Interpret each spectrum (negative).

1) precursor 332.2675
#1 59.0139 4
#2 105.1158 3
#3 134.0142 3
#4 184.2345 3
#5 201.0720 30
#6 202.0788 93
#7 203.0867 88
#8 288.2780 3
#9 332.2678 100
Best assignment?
The ion is C22H35O2-. What was isolated is the M+1 isotope of that ion. Elutes at 31 s. Collision energy 40.

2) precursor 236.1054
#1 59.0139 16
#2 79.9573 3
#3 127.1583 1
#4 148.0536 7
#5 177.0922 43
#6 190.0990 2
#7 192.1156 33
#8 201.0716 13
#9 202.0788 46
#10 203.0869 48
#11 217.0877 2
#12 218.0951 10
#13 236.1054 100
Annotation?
Precursor loses H2O to 218.0951, CO2 to 192.1156. Fragments with one fitting formula: 59.0139 C2H3O2-. Formula: undetermined. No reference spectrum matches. Elutes at 28 s. Collision energy 40.

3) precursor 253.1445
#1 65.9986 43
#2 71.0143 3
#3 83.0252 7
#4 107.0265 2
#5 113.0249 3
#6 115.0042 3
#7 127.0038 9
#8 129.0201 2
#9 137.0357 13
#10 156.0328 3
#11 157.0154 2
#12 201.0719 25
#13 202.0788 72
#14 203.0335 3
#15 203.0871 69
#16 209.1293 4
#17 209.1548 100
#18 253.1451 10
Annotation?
Precursor loses CO2 to 209.1548. The ion is C14H21O4-. The spectrum may be mixed. Elutes at 31 s. Collision energy 40.

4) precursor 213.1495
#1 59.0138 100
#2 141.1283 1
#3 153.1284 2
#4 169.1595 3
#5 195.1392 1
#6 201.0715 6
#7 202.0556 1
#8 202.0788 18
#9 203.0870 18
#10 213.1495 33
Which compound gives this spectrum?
Likely formula C12H22O3 ([M-H]-, ion C12H21O3-). Elutes at 31 s. Collision energy 40.

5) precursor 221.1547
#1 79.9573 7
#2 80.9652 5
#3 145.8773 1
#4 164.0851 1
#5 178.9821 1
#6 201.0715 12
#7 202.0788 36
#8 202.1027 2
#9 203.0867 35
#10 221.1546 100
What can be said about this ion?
Ion formula probably C14H21O2-. May be an in-source fragment. Elutes at 30 s. Collision energy 40.

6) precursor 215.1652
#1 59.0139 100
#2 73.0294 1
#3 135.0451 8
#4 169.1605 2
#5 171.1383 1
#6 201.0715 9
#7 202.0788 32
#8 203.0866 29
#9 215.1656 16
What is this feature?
Likely 3-hydroxylauric acid, CCCCCCCCCC(O)CC(=O)O or a close isomer (C12H24O3, [M-H]-). Elutes at 30 s. Collision energy 40.
Possible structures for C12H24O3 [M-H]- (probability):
- 3-hydroxylauric acid, CCCCCCCCCC(O)CC(=O)O 0.72
- not listed 0.28

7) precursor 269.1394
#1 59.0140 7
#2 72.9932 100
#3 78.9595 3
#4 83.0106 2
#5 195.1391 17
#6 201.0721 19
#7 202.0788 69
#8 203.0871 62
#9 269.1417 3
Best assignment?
Precursor loses C2H2O3 to 195.1391. Fragments with one fitting formula: 72.9932 C2HO3-, 59.0140 C2H3O2-. Formula: undetermined. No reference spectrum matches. Elutes at 30 s. Collision energy 40.

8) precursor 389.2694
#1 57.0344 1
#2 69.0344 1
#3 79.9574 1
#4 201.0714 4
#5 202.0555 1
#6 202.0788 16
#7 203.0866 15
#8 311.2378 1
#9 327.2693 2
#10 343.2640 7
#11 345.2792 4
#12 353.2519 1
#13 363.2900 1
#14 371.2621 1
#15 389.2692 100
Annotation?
Precursor loses CO2 to 345.2792, CH2O2 to 343.2640. The ion is C24H37O4-. Class: Steroids and steroid derivatives. Elutes at 31 s. Collision energy 40.

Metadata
Acquired on: Thermo Orbitrap Exploris 120
Run type: pooled QC
Run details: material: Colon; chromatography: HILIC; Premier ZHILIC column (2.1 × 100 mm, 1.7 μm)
Dataset: In Vivo Metabolic Flux Analysis of Glycolysis and the Pentose Phosphate Pathway Using U-¹³C-Glucose Stable Isotope Tracing
